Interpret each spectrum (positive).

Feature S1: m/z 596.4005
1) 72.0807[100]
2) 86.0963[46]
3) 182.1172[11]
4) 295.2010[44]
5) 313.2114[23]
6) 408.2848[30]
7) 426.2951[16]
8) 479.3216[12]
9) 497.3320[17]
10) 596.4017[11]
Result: [M+H]+ of C30H53N5O7; a weak lead is Isariin B, CCCCCCC1CC(=O)NCC(=O)NC(C(C)C)C(=O)NC(CC(C)C)C(=O)NC(C)C(=O)NC(C(C)C)C(=O)O1 or something close to it. Class: Peptidomimetics. Retention time: 360 s.
Peak formulas, by exact mass: m/z 72.0807 C4H10N+; m/z 86.0963 C5H12N+; m/z 182.1172 C10H16NO2+; m/z 295.2010 C16H27N2O3+; m/z 313.2114 C16H29N2O4+; m/z 408.2848 C22H38N3O4+ loss of C8H16N2O3; m/z 426.2951 C22H40N3O5+ loss of C8H14N2O2; m/z 479.3216 C25H43N4O5+ loss of C5H11NO2; m/z 497.3320 C25H45N4O6+ loss of C5H9NO; m/z 596.4017 precursor
Possible structures for C30H53N5O7 [M+H]+ (probability): Isariin B, CCCCCCC1CC(=O)NCC(=O)NC(C(C)C)C(=O)NC(CC(C)C)C(=O)NC(C)C(=O)NC(C(C)C)C(=O)O1 (29%); CCCCC(C)C1CC(=O)NCC(=O)NC(C(C)C)C(=O)NC(CC(C)C)C(=O)NC(C)C(=O)NC(C(C)C)C(=O)O1 (19%); none of these (52%)

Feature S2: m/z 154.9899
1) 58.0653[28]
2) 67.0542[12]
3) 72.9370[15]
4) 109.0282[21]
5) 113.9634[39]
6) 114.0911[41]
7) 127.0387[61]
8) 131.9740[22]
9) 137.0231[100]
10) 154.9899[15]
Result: Probably not a sample metabolite as such: iron adduct ion, FeC4H7N2O+. This scan alone may not settle the call. Retention time: 361 s.

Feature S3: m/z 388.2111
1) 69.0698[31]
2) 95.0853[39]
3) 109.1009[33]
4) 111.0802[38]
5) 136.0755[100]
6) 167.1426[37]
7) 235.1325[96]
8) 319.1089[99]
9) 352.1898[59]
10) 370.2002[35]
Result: [M+H]+ of C22H29NO5; best candidate, uncertain: Vancouverone B, CC=C(C)CC(C)CC(C)C(O)=C1C(=O)NC(C(O)c2ccc(O)cc2)C1=O. Retention time: 362 s.
Peak formulas, by exact mass: m/z 69.0698 C5H9+; m/z 95.0853 C7H11+; m/z 109.1009 C8H13+; m/z 111.0802 C7H11O+; m/z 136.0755 C8H10NO+; m/z 167.1426 C11H19O+; m/z 235.1325 C14H19O3+ loss of C8H11NO2; m/z 352.1898 C22H26NO3+ loss of 2 H2O; m/z 370.2002 C22H28NO4+ loss of H2O
Possible structures for C22H29NO5 [M+H]+ (probability): Vancouverone B, CC=C(C)CC(C)CC(C)C(O)=C1C(=O)NC(C(O)c2ccc(O)cc2)C1=O (63%); none of these (37%)

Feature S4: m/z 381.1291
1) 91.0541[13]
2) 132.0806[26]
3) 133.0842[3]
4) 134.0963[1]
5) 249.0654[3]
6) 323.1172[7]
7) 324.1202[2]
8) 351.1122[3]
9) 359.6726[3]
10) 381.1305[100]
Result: Best ion formula, uncertain: C20H22NaO6+. This scan alone may not settle the call. Retention time: 362 s.

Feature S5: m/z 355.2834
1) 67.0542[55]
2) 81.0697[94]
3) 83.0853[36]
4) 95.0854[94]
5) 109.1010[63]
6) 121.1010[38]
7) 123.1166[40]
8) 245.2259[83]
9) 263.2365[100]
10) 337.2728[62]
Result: Ion C21H39O4+, likely [M+H]+ of C21H38O4; structure open. Retention time: 362 s.
Peak formulas, by exact mass: m/z 67.0542 C5H7+; m/z 81.0697 C6H9+; m/z 83.0853 C6H11+; m/z 95.0854 C7H11+; m/z 109.1010 C8H13+; m/z 121.1010 C9H13+; m/z 123.1166 C9H15+; m/z 245.2259 C18H29+ loss of C3H10O4; m/z 263.2365 C18H31O+ loss of C3H8O3; m/z 337.2728 C21H37O3+ loss of H2O

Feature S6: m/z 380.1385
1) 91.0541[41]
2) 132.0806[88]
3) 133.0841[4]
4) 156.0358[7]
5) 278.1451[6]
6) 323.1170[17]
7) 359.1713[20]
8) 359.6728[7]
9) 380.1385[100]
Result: [M+H]+ of C24H17N3O2, probably Benzomalvin B, CN1C(=O)c2ccccc2-n2c(nc3ccccc3c2=O)C1=Cc1ccccc1. Class: Pyrimidodiazepines. Retention time: 363 s.
Peak formulas, by exact mass: m/z 91.0541 C7H7+ benzyl/tropylium; m/z 132.0806 C9H10N+; m/z 323.1170 C22H15N2O+ loss of C2H3NO; m/z 380.1385 precursor
Possible structures for C24H17N3O2 [M+H]+ (probability): Benzomalvin B, CN1C(=O)c2ccccc2-n2c(nc3ccccc3c2=O)C1=Cc1ccccc1 (70%); none of these (30%)

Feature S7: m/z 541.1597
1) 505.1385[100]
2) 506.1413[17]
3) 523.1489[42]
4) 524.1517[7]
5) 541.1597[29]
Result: Best ion formula, uncertain: C30H25N2O8+. Retention time: 366 s.
Peak formulas, by exact mass: m/z 505.1385 C30H21N2O6+ loss of 2 H2O; m/z 523.1489 C30H23N2O7+ loss of H2O; m/z 541.1597 precursor

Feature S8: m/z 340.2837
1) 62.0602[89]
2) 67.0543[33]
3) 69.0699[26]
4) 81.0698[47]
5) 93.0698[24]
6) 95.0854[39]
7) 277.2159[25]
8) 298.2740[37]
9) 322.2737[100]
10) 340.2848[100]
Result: Tentatively the lipid NAE 18:2;O (C20H37NO3, [M+H]+). Retention time: 366 s.
Peak formulas, by exact mass: m/z 62.0602 C2H8NO+; m/z 67.0543 C5H7+; m/z 69.0699 C5H9+; m/z 81.0698 C6H9+; m/z 93.0698 C7H9+; m/z 95.0854 C7H11+; m/z 277.2159 C18H29O2+ loss of C2H9NO; m/z 298.2740 C18H36NO2+ loss of C2H2O; m/z 322.2737 C20H36NO2+ loss of H2O; m/z 340.2848 precursor

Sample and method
Organism: Alternaria
MS platform: Q Exactive
Material: fungal culture extract
Extract: ethyl acetate
Method: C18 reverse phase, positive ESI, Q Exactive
Time: 3 weeks
Title: Chemical and Genetic Fungal Diversity
